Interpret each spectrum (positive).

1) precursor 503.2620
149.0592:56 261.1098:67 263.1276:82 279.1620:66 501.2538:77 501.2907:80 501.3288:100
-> Best ion formula, uncertain: C26H40NaO8+. This scan alone may not settle the call. (p = 0.89). Retention 5.5 min.
Assigned peaks: 279.1620 C16H23O4+

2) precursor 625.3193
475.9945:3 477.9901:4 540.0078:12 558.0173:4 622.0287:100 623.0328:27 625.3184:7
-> Best ion formula, uncertain: C30H50NaO12+. Another ion of the same compound would help confirm this. Some main peaks are unassigned, so the spectrum may be mixed. Retention 5.8 min.

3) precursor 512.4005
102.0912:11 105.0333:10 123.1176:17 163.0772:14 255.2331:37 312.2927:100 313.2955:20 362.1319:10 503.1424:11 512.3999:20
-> Best ion formula, uncertain: C29H54NO6+. This scan alone may not settle the call. (p = 0.58). Retention 6.7 min.
Assigned peaks: 512.3999 precursor; 312.2927 C19H38NO2+; 255.2331 C16H31O2+; 163.0772 C10H11O2+; 123.1176 C9H15+; 105.0333 C7H5O+; 102.0912 C5H12NO+

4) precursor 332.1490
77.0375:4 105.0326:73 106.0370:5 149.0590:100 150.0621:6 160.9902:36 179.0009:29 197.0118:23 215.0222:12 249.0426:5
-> Likely Diethylene glycol dibenzoate, O=C(OCCOCCOC(=O)c1ccccc1)c1ccccc1 (C18H18O5, [M+NH4]+). (p = 0.85). Retention 6.0 min.
Ranked candidates for C18H18O5 [M+NH4]+: Diethylene glycol dibenzoate, O=C(OCCOCCOC(=O)c1ccccc1)c1ccccc1, p=0.85; none of these, p=0.15
Assigned peaks: 149.0590 C9H9O2+; 105.0326 C7H5O+ benzoyl; 77.0375 C6H5+ phenyl

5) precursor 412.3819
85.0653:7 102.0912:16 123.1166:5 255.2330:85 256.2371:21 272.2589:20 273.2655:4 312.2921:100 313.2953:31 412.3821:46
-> Likely formula C25H49NO3 ([M+H]+, ion C25H50NO3+). This scan alone may not settle the call. (p = 0.74). Retention 6.6 min.
Ranked candidates for C25H49NO3 [M+H]+: CCCCCCCCCCCCCC(=O)OCCN1C(C)(C)CC(O)CC1(C)C (in silico), p=0.16; none of these, p=0.84
Assigned peaks: 412.3821 precursor; 312.2921 C19H38NO2+; 272.2589 C16H34NO2+; 255.2330 C16H31O2+; 123.1166 C9H15+; 102.0912 C5H12NO+; 85.0653 C5H9O+

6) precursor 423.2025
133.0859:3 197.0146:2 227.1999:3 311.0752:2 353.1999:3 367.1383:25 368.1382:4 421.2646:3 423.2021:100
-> Mass differences fit C4H8 to 367.1383. Candidate ion formulas, none certain: C22H31O8+ (70% of fragment height). Top candidate: [M+H]+ of C22H30O8. Assuming C22H31O8+: assigned ions: 367.1383 C18H23O8+, 353.1999 C19H29O6+, 311.0752 C14H15O8+, 227.1999 C14H27O2+, 133.0859 C6H13O3+. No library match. Retention 6.9 min.

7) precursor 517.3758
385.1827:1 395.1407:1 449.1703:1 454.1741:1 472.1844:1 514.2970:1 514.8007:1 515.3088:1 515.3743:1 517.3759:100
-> Best ion formula, uncertain: C26H54NaO8+. This scan alone may not settle the call. Retention 7.0 min.

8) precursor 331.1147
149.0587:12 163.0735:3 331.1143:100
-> Best ion formula, uncertain: C18H19O6+. Another ion of the same compound would help confirm this. (p = 0.58). Retention 4.8 min.
Assigned peaks: 331.1143 precursor; 149.0587 C9H9O2+

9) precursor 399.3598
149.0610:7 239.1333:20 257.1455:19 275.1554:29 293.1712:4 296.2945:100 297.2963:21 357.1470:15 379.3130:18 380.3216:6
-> Tentatively pendecamaine, CCCCCCCCCCCCCCCC(=O)NCCC[N+](C)(C)CC(=O)[O-] or a related isomer (C23H46N2O3, [M+H]+). Some main peaks are unassigned, so the spectrum may be mixed. Retention 6.4 min.

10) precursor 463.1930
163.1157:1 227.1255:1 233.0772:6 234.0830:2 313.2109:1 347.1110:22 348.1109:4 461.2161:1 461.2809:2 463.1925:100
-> Likely formula C22H32O9 ([M+Na]+, ion C22H32NaO9+). (p = 0.86). Retention 5.3 min.
Assigned peaks: 463.1925 precursor; 347.1110 C16H20NaO7+; 313.2109 C19H30NaO2+; 233.0772 C11H14NaO4+

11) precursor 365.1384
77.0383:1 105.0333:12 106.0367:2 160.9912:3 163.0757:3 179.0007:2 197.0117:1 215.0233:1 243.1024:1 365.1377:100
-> Tentatively Di(propylene glycol) dibenzoate, CC(COCC(C)OC(=O)c1ccccc1)OC(=O)c1ccccc1 (C20H22O5, [M+Na]+). (p = 0.54). Retention 6.6 min.
Ranked candidates for C20H22O5 [M+Na]+: Di(propylene glycol) dibenzoate, CC(COCC(C)OC(=O)c1ccccc1)OC(=O)c1ccccc1, p=0.54; 2-(2-benzoyloxypropoxy)propyl benzoate, CC(COC(=O)c1ccccc1)OCC(C)OC(=O)c1ccccc1, p=0.16; 2-(1-benzoyloxypropan-2-yloxy)propyl benzoate, CC(COC(=O)c1ccccc1)OC(C)COC(=O)c1ccccc1, p=0.07; none of these, p=0.23
Assigned peaks: 365.1377 precursor; 163.0757 C10H11O2+; 105.0333 C7H5O+; 77.0383 C6H5+

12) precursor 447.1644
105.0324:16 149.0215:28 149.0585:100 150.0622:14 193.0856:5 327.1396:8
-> Best ion formula, uncertain: C23H27O9+. Likely class: Benzene and substituted derivatives. (p = 0.90). Retention 5.1 min.
Ranked candidates for C23H26O9 [M+H]+: O=C(OCCOCCOCCOCCOC(=O)c1ccccc1C(=O)O)c1ccccc1 (in silico), p=0.13; O=C(OCCOCCOC(=O)c1ccccc1C(=O)OCCOCCO)c1ccccc1 (in silico), p=0.06; none of these, p=0.81
Assigned peaks: 193.0856 C11H13O3+; 149.0585 C9H9O2+; 105.0324 C7H5O+

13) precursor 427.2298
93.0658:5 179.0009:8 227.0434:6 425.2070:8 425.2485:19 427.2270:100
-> Best ion formula, uncertain: C20H36NaO8+. This scan alone may not settle the call. Retention 4.7 min.

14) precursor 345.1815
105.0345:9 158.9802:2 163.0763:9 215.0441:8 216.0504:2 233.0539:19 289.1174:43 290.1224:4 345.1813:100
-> Likely formula C15H31O5P ([M+Na]+, ion C15H31NaO5P+). This scan alone may not settle the call. (p = 0.73). Retention 6.4 min.
Ranked candidates for C15H31O5P [M+Na]+: butyl 3-dibutoxyphosphorylpropanoate, CCCCOC(=O)CCP(=O)(OCCCC)OCCCC, p=0.33; butyl 2-dibutoxyphosphorylpropanoate, CCCCOC(=O)C(C)P(=O)(OCCCC)OCCCC, p=0.05; none of these, p=0.62
Assigned peaks: 345.1813 precursor; 289.1174 C11H23NaO5P+; 233.0539 C7H15NaO5P+; 215.0441 C7H13NaO4P+; 163.0763 C10H11O2+; 158.9802 C3H5NaO4P+; 105.0345 C7H5O+

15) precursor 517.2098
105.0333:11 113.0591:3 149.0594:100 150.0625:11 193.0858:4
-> Best ion formula, uncertain: C27H33O10+. (p = 0.90). Retention 6.4 min.
Assigned peaks: 193.0858 C11H13O3+; 149.0594 C9H9O2+; 105.0333 C7H5O+

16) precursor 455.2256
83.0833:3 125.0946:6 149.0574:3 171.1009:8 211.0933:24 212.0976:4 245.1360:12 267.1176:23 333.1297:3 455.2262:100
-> Best ion formula, uncertain: C21H36NaO9+. Retention 4.8 min.
Assigned peaks: 455.2262 precursor; 267.1176 C12H20NaO5+; 211.0933 C9H16NaO4+; 149.0574 C7H10NaO2+

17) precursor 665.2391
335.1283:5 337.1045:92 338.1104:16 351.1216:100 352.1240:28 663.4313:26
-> Candidate ion formulas, none certain: C39H37O10+ (78% of fragment height). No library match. Retention 6.3 min.

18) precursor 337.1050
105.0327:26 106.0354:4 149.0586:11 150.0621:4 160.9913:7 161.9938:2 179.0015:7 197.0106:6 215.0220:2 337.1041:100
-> Likely Diethylene glycol dibenzoate, O=C(OCCOCCOC(=O)c1ccccc1)c1ccccc1 (C18H18O5, [M+Na]+). (p = 0.87). Retention 6.0 min.
Ranked candidates for C18H18O5 [M+Na]+: Diethylene glycol dibenzoate, O=C(OCCOCCOC(=O)c1ccccc1)c1ccccc1, p=0.87; none of these, p=0.13

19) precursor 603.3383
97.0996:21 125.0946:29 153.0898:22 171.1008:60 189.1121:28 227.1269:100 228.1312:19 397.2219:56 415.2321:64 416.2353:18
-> Best ion formula, uncertain: C30H51O12+. Retention 5.8 min.
Assigned peaks: 415.2321 C21H35O8+; 397.2219 C21H33O7+; 227.1269 C12H19O4+; 189.1121 C9H17O4+; 171.1008 C9H15O3+; 153.0898 C9H13O2+; 125.0946 C8H13O+; 97.0996 C7H13+

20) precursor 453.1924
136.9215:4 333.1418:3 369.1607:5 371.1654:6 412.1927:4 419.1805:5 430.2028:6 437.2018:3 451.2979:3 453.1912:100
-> Best ion formula, uncertain: C24H30NaO7+. This scan alone may not settle the call. Retention 6.6 min.

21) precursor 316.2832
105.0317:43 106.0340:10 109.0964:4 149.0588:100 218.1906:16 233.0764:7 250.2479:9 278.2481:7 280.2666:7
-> Best ion formula, uncertain: C18H38NO3+. This scan alone may not settle the call. Retention 5.4 min.

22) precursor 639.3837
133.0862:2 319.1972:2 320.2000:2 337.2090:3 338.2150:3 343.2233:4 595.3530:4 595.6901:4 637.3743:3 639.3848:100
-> No formula scored well. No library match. Retention 6.8 min.

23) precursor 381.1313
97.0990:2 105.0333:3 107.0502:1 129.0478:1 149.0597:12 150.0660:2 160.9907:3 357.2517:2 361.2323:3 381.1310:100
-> Likely Triethylene glycol dibenzoate, O=C(OCCOCCOCCOC(=O)c1ccccc1)c1ccccc1 (C20H22O6, [M+Na]+). (p = 0.86). Retention 6.0 min.
Ranked candidates for C20H22O6 [M+Na]+: Triethylene glycol dibenzoate, O=C(OCCOCCOCCOC(=O)c1ccccc1)c1ccccc1, p=0.86; none of these, p=0.14
Assigned peaks: 381.1310 precursor; 149.0597 C9H9O2+; 107.0502 C7H7O+; 105.0333 C7H5O+ benzoyl

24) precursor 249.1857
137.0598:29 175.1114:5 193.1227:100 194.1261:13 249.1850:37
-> Likely 3',5'-Bis(tert-butyl)-4'-hydroxyacetophenone, CC(=O)c1cc(C(C)(C)C)c(O)c(C(C)(C)C)c1 (C16H24O2, [M+H]+). (p = 0.86). Retention 6.5 min.
Ranked candidates for C16H24O2 [M+H]+: 3',5'-Bis(tert-butyl)-4'-hydroxyacetophenone, CC(=O)c1cc(C(C)(C)C)c(O)c(C(C)(C)C)c1, p=0.86; 1-(3,5-dibutyl-4-hydroxyphenyl)ethanone, CCCCc1cc(C(C)=O)cc(CCCC)c1O, p=0.04; none of these, p=0.10
Assigned peaks: 249.1850 precursor; 193.1227 C12H17O2+; 175.1114 C12H15O+; 137.0598 C8H9O2+

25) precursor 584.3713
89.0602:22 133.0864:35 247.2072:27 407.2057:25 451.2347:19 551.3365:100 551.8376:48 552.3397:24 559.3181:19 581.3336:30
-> Low-mass fragments fit 89.0602 C4H9O2+. No formula scored well. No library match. Retention 6.9 min.

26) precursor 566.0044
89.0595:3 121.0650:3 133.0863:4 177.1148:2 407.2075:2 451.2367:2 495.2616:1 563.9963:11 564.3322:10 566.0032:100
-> Low-mass fragments fit 89.0595 C4H9O2+. No formula scored well. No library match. Retention 6.8 min.

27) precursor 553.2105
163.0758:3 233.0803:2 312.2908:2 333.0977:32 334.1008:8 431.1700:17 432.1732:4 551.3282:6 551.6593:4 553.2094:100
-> Best ion formula, uncertain: C28H34NaO10+. This scan alone may not settle the call. (p = 0.69). Retention 6.8 min.
Ranked candidates for C28H34O10 [M+Na]+: bis[2-(2-benzoyloxyethoxy)ethyl] hexanedioate, O=C(CCCCC(=O)OCCOCCOC(=O)c1ccccc1)OCCOCCOC(=O)c1ccccc1, p=0.34; none of these, p=0.66
Assigned peaks: 553.2094 precursor; 163.0758 C10H11O2+

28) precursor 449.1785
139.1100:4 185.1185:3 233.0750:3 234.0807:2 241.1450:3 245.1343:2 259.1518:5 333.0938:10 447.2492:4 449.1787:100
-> Best ion formula, uncertain: C21H30NaO9+. This scan alone may not settle the call. (p = 0.72). Retention 5.0 min.
Assigned peaks: 449.1787 precursor; 333.0938 C15H18NaO7+; 241.1450 C13H21O4+; 185.1185 C10H17O3+; 139.1100 C7H16NaO+

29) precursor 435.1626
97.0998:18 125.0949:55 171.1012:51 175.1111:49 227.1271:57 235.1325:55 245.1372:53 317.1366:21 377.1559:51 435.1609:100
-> Best ion formula, uncertain: C20H28NaO9+. This scan alone may not settle the call. (p = 0.74). Retention 4.8 min.
Assigned peaks: 435.1609 precursor; 97.0998 C7H13+

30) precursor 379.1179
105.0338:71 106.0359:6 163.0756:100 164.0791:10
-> Likely formula C20H20O6 ([M+Na]+, ion C20H20NaO6+). This scan alone may not settle the call. (p = 0.75). Retention 6.6 min.
Assigned peaks: 163.0756 C10H11O2+; 105.0338 C7H5O+

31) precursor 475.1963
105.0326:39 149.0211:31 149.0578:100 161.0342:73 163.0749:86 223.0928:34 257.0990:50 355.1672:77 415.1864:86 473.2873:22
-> Composition C25H31O9+; not identified further. Another ion of the same compound would help confirm this. Some main peaks are unassigned, so the spectrum may be mixed. Retention 5.7 min.

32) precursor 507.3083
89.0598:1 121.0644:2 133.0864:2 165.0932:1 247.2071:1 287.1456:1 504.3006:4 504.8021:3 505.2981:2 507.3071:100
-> Low-mass fragments fit 89.0598 C4H9O2+. No formula scored well. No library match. Retention 7.0 min.

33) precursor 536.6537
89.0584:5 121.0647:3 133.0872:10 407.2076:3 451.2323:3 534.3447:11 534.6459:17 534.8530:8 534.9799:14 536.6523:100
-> Low-mass fragments fit 89.0584 C4H9O2+. No formula scored well. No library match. Retention 6.9 min.

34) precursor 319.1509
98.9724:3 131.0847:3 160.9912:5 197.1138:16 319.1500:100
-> Best ion formula, uncertain: C16H24NaO5+. (p = 0.58). Retention 5.1 min.
Assigned peaks: 319.1500 precursor; 197.1138 C9H18NaO3+

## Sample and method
Organism: Homo sapiens
Acquired on: maXis
This injection: material: rectal swab; method: C18 RP-UHPLC, positive, Bruker maXis Impact; treatment: before probiotic supplement; clinical group: pregnant
Project: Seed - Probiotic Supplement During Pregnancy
